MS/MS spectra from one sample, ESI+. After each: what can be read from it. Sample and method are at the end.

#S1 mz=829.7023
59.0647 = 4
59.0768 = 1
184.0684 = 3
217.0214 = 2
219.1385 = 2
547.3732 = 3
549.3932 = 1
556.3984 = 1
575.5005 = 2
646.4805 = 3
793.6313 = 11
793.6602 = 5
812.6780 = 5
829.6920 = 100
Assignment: Ion formula probably C51H93N2O6+. Another ion of the same compound would help confirm this. RT = 9.4 min

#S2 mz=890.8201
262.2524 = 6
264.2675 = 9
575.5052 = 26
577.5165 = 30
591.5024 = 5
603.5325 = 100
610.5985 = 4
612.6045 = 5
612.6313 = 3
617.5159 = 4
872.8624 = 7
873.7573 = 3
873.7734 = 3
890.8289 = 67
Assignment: Ion formula probably C56H108NO6+. RT = 10.1 min.
Peak assignments: 262.2524 = C18H32N+; 264.2675 = C18H34N+; 575.5052 = C37H67O4+; 577.5165 = C37H69O4+; 591.5024 = C37H67O5+; 603.5325 = C39H71O4+; 890.8289 = precursor

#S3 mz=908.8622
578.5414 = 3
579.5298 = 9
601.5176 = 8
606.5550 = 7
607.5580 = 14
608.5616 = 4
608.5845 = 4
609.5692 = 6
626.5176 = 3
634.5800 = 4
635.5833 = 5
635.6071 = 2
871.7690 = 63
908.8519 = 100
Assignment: The ion is C57H114NO6+. RT = 10.9 min

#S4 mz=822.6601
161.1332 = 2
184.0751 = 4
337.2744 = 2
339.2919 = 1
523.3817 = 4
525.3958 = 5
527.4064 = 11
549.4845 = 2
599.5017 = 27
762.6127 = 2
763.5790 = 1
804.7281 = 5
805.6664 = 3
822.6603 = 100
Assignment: C52H88NO6+; most likely C52H84O6 as [M+NH4]+. No structure assigned. Class: Glycerolipids. (p = 0.83). RT = 9.2 min.
Peak assignments: 161.1332 = C12H17+; 184.0751 = C12H10NO+; 337.2744 = C21H37O3+; 523.3817 = C34H51O4+; 525.3958 = C34H53O4+; 599.5017 = C39H67O4+; 822.6603 = precursor

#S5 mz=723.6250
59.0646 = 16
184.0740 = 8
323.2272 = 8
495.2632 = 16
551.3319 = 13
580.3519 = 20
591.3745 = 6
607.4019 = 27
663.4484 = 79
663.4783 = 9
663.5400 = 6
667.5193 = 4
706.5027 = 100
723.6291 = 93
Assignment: The ion is C43H83N2O6+. Another ion of the same compound would help confirm this. RT = 8.9 min

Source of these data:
Organism listed for the study: Homo sapiens/Rattus norvegicus
Study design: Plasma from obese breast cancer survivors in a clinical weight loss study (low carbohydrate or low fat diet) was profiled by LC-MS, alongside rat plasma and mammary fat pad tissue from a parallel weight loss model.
Method: QTOF positive mode
Data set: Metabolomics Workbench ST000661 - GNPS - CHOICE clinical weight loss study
